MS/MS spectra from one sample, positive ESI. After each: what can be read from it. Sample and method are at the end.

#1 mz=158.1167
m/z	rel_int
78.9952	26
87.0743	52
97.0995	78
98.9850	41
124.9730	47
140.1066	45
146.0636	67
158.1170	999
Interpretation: Ion formula probably C8H16NO2+. This scan alone may not settle the call. Observed at 132 s.

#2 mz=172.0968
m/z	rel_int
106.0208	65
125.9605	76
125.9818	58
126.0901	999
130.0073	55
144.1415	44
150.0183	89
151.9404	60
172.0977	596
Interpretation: Candidate ion formulas, none certain: C8H14NO3+, score 0.82. The first would be C8H13NO3 as [M+H]+. Neutral losses: CH2O2 to 126.0901. Observed at 125 s.

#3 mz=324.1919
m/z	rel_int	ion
83.0845	35
90.9474	48
121.0697	52
126.0848	45
163.0849	140	C9H11N2O+
164.0715	33
173.0101	35
181.0963	999	C9H13N2O2+
181.1601	38
182.1072	129	C14H14+•
194.1128	31
200.1423	51	C14H18N+
202.1063	31
205.1162	33
217.0780	40
240.0292	46
262.1053	31
265.0597	46
265.0949	41
269.0292	31
279.0704	31
283.2556	45
288.7348	36
299.0816	36
302.2457	31
306.1760	64
324.1890	125	C16H26N3O4+ (precursor)
Interpretation: Ion C16H26N3O4+, likely [M+H]+ of C16H25N3O4; structure open. Observed at 147 s.

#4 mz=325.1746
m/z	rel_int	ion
81.0683	123
83.0843	92	C6H11+
94.0629	88
98.9746	88
108.0462	88
109.1013	103	C8H13+
120.0581	100
126.0842	107
136.0759	509	C8H10NO+
139.1121	119	C9H15O+
164.0680	999
164.1081	107
182.0811	318	C9H12NO3+
183.0574	96
184.0785	68
198.2195	76
203.0686	119
232.0984	76
245.0825	92
245.1411	123	C15H19NO2+•
266.0711	72
267.0714	84
267.1322	64	C13H19N2O4+ (C3H6O lost)
278.1479	80
288.1288	96
290.1389	68	C16H20NO4+ (H2O + NH3 lost)
309.1129	84
323.1670	159
Interpretation: Ion C16H25N2O5+, likely [M+H]+ of C16H24N2O5; structure open. This scan alone may not settle the call. Observed at 153 s.

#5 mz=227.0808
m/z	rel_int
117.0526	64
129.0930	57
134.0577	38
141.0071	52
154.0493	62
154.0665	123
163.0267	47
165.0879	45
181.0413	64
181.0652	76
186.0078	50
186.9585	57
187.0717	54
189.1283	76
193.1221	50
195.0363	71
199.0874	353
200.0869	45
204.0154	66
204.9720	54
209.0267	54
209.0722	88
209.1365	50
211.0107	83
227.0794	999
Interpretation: Ion formula probably C13H11N2O2+. Observed at 145 s.

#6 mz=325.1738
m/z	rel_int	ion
83.0857	171	C6H11+
103.0347	81
108.0663	131
123.0812	73
126.0884	78
136.0751	540	C8H10NO+
150.0536	67	C8H8NO2+
151.0685	73
155.0671	84
164.0697	999	C9H10NO2+
165.0748	62
182.0803	817	C9H12NO3+
192.8970	45
193.1264	62
210.0571	87
227.0474	56
235.0789	70
250.0768	84
255.1263	70
259.0967	53
264.1230	59	C14H18NO4+ (C2H7NO lost)
266.2551	81
271.0713	62
276.1212	73	C15H18NO4+ (CH7NO lost)
282.0132	78
289.1490	50
290.1388	70	C16H20NO4+ (H2O + NH3 lost)
323.1960	64
Interpretation: Ion C16H25N2O5+, likely [M+H]+ of C16H24N2O5; structure open. This scan alone may not settle the call. Observed at 151 s.

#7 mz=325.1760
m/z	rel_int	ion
89.0572	71
107.0435	79
123.0821	65
126.0920	166
127.0941	44
136.0729	596
151.0012	73
164.0692	999	C9H10NO2+
165.0666	63
177.1658	65
182.0811	784	C9H12NO3+
185.1181	84
196.0933	60
199.1111	52	C14H15O+
200.0530	60
215.0297	46
237.0911	98
281.1364	84	C15H21O5+ (CH4N2 lost)
285.2724	44
303.6697	103
304.1826	73
305.1051	84
305.1447	49
307.1689	49
308.9445	84
309.0945	63
310.1469	95
Interpretation: Ion formula probably C16H25N2O5+. Observed at 159 s.

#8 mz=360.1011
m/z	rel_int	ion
106.0617	8
122.0600	17	C7H8NO+
134.0481	21
137.0826	7
149.0705	150	C8H9N2O+ from *c1nc2ccc(OC)cc2[nH]1
150.0555	25
152.0731	7
165.0099	26
180.0054	14
180.0341	22	C8H8N2OS+•
180.0665	16	C12H8N2+•
181.0347	7
181.0757	27	C12H9N2+
185.1019	8
198.0236	31	C11H6N2S+•
199.1441	7
212.0368	81	C9H10NO3S+ from *SCc1ncc(C(=O)O)c(OC)c1C
213.0481	12	C12H9N2S+
213.0922	10
265.1768	6
301.1064	10
312.0941	9
314.1020	7
326.1063	15
327.1249	69
328.1262	14
343.1269	12
360.1007	999	C17H18N3O4S+ (precursor)
Interpretation: [M+H]+ of C17H17N3O4S, probably Omeprazole sulfide 5-carboxylic acid, COc1ccc2nc(SCc3ncc(C(=O)O)c(OC)c3C)[nH]c2c1. Observed at 151 s.
Chance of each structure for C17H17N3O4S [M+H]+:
- 79% Omeprazole sulfide 5-carboxylic acid, COc1ccc2nc(SCc3ncc(C(=O)O)c(OC)c3C)[nH]c2c1
- 4% COC(=O)c1c[nH]c(CSc2nc3ccc(OC)cc3[nH]2)c(C)c1=O (in silico)
- 17% not listed

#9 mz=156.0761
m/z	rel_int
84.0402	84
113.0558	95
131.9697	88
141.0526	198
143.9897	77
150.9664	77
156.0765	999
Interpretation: Ion formula probably C6H10N3O2+. This scan alone may not settle the call. Observed at 38 s.

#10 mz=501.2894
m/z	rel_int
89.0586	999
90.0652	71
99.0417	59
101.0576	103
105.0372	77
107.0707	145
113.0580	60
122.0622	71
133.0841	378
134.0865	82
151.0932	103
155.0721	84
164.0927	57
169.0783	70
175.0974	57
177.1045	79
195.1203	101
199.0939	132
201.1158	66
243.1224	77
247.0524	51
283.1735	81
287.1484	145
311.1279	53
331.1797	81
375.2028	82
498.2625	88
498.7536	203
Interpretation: Ion formula probably C22H45O12+. This scan alone may not settle the call. Observed at 160 s.

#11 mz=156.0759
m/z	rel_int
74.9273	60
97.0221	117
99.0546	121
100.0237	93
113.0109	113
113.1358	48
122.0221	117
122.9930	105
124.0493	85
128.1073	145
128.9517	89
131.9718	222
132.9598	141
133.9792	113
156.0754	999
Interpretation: Ion formula probably C6H10N3O2+. This scan alone may not settle the call. Observed at 38 s.

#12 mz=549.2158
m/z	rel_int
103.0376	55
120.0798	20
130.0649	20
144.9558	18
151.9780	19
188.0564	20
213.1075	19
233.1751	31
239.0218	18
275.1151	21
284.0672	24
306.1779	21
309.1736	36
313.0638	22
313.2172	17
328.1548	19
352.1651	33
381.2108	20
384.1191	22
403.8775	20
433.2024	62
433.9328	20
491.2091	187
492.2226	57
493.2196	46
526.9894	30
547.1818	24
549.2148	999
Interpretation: Fragments with one fitting formula: 130.0649 C9H8N+, 120.0798 C8H10N+, 103.0376 C4H7O3+. Observed at 150 s.

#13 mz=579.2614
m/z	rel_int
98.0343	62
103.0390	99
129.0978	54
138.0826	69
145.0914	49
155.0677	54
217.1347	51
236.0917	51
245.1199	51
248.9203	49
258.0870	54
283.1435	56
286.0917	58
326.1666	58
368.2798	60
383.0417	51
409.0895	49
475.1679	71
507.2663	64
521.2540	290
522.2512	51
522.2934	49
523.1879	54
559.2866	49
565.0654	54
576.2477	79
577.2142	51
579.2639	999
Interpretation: Fragments with one fitting formula: 103.0390 C4H7O3+, 98.0343 C3H4N3O+. Observed at 152 s.

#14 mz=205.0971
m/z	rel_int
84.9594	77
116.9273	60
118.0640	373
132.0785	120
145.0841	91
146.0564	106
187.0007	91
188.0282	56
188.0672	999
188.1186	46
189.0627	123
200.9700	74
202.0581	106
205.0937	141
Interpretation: Ion C11H13N2O2+, likely [M+H]+ of C11H12N2O2; structure open. Observed at 53 s.

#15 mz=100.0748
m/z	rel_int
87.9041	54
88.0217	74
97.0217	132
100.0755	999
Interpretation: Ion formula probably C5H10NO+. This scan alone may not settle the call. Observed at 116 s.

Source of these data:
Species: Homo sapiens
Instrument: maXis
This injection: clinical group: healthy; material: feces; extract: methanol-water (1:1); method: reverse phase C18, ESI positive, maXis II
Project: twin study
